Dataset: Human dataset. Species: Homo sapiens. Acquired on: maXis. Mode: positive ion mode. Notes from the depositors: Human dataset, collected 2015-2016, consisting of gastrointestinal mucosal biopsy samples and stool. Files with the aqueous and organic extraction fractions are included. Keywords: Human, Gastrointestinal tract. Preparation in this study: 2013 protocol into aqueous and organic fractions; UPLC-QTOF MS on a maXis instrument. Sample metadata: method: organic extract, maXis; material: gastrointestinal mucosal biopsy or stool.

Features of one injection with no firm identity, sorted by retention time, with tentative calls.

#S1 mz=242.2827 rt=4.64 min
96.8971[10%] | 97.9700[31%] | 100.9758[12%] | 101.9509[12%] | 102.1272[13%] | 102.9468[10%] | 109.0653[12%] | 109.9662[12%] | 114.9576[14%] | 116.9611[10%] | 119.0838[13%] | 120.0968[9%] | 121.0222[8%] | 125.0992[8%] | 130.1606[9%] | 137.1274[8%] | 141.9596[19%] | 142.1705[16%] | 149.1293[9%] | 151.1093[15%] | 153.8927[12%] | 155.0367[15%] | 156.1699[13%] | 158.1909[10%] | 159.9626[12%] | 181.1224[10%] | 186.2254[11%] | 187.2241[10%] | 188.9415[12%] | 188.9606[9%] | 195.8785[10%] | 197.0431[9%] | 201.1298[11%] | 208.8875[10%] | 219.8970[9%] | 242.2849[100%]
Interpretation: Tentative composition C16H36N+. Some main peaks are unassigned, so the spectrum may be mixed.

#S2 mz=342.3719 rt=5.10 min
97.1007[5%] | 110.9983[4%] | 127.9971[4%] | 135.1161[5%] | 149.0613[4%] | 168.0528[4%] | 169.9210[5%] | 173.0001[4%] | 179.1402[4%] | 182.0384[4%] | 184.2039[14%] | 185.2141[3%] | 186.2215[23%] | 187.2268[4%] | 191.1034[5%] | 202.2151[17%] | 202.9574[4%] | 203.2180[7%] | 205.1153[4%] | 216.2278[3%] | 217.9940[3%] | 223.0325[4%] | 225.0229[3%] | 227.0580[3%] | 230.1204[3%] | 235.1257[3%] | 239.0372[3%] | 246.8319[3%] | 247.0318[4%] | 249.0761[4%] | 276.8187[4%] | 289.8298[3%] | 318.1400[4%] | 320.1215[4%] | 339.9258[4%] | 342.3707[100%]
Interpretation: Tentative composition C22H48NO+.

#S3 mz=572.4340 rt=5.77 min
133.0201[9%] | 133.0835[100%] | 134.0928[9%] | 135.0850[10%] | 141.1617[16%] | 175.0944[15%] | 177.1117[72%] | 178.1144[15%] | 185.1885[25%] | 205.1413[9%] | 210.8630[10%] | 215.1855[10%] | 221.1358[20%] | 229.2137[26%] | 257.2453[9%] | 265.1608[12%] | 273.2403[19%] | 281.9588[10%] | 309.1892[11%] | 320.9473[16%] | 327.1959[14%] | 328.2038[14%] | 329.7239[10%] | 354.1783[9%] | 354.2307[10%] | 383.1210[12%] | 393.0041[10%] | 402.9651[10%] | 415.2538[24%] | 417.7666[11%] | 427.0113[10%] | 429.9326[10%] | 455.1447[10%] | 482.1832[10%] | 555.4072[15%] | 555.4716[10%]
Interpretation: Tentative composition C28H62NO10+.

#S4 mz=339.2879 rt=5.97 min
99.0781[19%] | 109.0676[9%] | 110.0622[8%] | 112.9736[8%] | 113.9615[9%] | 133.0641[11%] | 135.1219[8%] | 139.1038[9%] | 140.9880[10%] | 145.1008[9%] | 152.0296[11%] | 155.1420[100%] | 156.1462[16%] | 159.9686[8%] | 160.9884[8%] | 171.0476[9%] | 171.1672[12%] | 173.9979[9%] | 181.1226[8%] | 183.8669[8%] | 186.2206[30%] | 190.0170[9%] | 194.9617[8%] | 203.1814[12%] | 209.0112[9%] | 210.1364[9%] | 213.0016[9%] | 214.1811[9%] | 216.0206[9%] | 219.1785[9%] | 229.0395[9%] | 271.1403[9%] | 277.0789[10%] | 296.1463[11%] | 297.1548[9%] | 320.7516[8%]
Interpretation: Tentative composition C21H39O3+. Some main peaks are unassigned, so the spectrum may be mixed.

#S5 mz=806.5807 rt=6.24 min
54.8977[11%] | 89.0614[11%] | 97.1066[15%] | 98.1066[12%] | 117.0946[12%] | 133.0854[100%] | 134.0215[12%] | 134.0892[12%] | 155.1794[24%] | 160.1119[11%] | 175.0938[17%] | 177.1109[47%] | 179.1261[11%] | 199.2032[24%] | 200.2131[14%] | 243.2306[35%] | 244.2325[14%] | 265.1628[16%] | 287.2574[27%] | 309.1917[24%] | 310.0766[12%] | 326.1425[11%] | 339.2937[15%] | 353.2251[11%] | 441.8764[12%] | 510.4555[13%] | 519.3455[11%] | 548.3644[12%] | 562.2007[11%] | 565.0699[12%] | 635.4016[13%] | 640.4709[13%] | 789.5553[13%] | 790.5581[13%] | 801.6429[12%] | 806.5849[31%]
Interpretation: Losses from the precursor: NH3 to 789.5553. Fragments with one fitting formula: 160.1119 C11H14N+, 155.1794 C11H23+. No confident formula. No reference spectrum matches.

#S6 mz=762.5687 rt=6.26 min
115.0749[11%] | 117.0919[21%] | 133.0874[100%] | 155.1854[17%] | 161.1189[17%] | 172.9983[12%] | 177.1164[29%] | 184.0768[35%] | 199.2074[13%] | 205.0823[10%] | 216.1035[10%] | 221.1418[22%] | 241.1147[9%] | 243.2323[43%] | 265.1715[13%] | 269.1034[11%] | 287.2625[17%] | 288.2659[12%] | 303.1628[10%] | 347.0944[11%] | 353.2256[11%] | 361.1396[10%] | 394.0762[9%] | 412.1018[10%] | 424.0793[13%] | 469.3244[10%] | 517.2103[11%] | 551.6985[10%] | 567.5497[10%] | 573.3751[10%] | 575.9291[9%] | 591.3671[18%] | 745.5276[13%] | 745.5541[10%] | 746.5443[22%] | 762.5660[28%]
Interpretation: Fragments with one fitting formula: 117.0919 C6H13O2+. No confident formula. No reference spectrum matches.

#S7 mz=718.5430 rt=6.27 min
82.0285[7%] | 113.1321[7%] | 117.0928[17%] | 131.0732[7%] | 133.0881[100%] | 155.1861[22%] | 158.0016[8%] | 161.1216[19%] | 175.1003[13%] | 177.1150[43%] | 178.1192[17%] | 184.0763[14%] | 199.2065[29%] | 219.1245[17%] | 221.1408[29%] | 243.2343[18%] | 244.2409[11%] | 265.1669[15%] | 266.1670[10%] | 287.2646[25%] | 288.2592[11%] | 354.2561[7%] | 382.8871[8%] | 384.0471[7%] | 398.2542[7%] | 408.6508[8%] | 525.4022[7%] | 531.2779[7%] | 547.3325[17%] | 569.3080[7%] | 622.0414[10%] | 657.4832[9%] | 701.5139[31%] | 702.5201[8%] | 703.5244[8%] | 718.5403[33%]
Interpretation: Losses from the precursor: NH3 to 701.5139. Fragments with one fitting formula: 113.1321 C8H17+, 82.0285 C4H4NO+. No confident formula. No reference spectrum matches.

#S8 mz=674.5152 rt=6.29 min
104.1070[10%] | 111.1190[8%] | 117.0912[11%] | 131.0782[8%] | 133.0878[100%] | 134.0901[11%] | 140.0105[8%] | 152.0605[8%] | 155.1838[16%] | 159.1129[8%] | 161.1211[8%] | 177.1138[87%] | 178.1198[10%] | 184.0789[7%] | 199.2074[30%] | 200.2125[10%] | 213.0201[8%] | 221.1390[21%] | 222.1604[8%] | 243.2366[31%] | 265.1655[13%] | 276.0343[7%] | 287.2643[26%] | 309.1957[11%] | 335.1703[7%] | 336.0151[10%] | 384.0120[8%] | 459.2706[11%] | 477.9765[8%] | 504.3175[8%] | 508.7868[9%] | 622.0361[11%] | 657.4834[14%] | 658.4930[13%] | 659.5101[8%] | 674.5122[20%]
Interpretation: Fragments with one fitting formula: 104.1070 C5H14NO+. No confident formula. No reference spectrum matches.

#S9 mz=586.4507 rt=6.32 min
77.9438[6%] | 89.0565[5%] | 104.1072[11%] | 109.0655[6%] C7H9O+ | 117.0916[14%] C6H13O2+ | 118.0925[9%] | 133.0859[100%] C6H13O3+ | 134.0920[8%] | 155.1804[32%] | 168.0014[6%] | 175.0958[11%] C8H15O4+ | 177.1109[57%] C8H17O4+ | 178.1163[13%] | 195.1223[5%] C8H19O5+ | 199.2055[21%] C13H27O+ | 200.2121[11%] | 221.1383[17%] C10H21O5+ | 222.1440[8%] | 237.9568[5%] | 243.2290[30%] | 244.2305[8%] | 265.1629[7%] C12H25O6+ | 275.1514[6%] | 280.0928[6%] | 284.8500[6%] | 287.2563[12%] C17H35O3+ | 288.2611[10%] | 327.1950[7%] | 372.2298[6%] | 415.2507[10%] C18H39O10+ | 461.2506[6%] | 481.3660[6%] | 496.2387[6%] | 558.0188[10%] | 569.4276[16%] C29H61O10+ | 586.4433[14%]
Interpretation: [M+NH4]+ of C29H60O10; a weak lead is CCCCCCCCCCCOCCOCCOCCOCCOCCOCCOCCOCCOCCO or something close to it.
Possible structures for C29H60O10 [M+NH4]+ (probability): CCCCCCCCCCCOCCOCCOCCOCCOCCOCCOCCOCCOCCO, p=0.67 | something else, p=0.33

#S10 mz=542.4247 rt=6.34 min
97.1066[11%] | 99.1169[8%] C7H15+ | 117.0891[13%] | 131.0697[17%] C6H11O3+ | 133.0858[100%] C6H13O3+ | 134.0915[13%] | 135.1024[19%] C6H15O3+ | 155.1786[23%] C11H23+ | 156.1799[13%] | 177.1129[55%] C8H17O4+ | 178.1171[9%] | 184.0706[16%] | 191.1805[10%] | 199.2047[19%] C13H27O+ | 200.2085[10%] | 203.1134[8%] | 221.1388[16%] C10H21O5+ | 221.1694[9%] | 240.9096[9%] | 241.2182[9%] | 243.2298[34%] C15H31O2+ | 244.2404[11%] | 283.1751[17%] C12H27O7+ | 287.2593[26%] | 301.9195[8%] | 367.9527[8%] | 371.2249[33%] C16H35O9+ | 372.2264[9%] | 482.3536[8%] | 485.2599[28%] | 486.2688[13%] | 490.3053[8%] | 491.3314[10%] | 525.4028[33%] | 525.4653[8%] | 533.8918[9%]
Interpretation: Tentative composition C27H60NO9+.

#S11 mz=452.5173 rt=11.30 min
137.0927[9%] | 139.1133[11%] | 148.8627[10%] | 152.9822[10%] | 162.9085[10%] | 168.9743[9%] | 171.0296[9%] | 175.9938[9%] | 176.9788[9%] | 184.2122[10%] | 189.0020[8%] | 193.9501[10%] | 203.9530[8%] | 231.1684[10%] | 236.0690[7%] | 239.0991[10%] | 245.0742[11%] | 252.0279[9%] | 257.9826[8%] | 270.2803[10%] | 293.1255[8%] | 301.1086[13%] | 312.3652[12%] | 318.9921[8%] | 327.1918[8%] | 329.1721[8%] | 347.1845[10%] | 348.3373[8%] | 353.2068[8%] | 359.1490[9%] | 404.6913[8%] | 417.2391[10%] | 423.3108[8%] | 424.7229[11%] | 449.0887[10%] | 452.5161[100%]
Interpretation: Tentative composition C31H66N+. This scan alone may not settle the call.

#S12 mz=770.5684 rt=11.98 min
145.9997[5%] C4H5NO3P+ | 164.0096[5%] C4H7NO4P+ | 184.0735[100%] C5H15NO4P+ | 185.0758[9%] | 311.2516[4%] | 387.2893[4%] C25H39O3+ | 473.1623[4%] | 626.5203[9%] C37H73NO4P+ | 627.5200[5%] | 727.4622[6%] | 728.4780[5%] | 770.5625[13%] C43H81NO8P+ (precursor)
Interpretation: Tentative composition C43H81NO8P+.

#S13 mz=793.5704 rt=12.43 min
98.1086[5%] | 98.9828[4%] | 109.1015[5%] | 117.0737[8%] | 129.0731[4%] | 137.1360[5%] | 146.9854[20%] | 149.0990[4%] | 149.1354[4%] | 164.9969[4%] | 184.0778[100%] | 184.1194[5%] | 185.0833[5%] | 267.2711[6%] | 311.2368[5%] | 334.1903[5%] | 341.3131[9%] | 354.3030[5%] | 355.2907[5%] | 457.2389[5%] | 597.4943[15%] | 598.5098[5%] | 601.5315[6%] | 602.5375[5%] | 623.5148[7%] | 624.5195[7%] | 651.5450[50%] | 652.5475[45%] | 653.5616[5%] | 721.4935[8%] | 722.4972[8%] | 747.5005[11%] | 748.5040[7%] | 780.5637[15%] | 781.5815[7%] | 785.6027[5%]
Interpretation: Tentative composition C46H82O8P+. This ion alone may not settle the call.
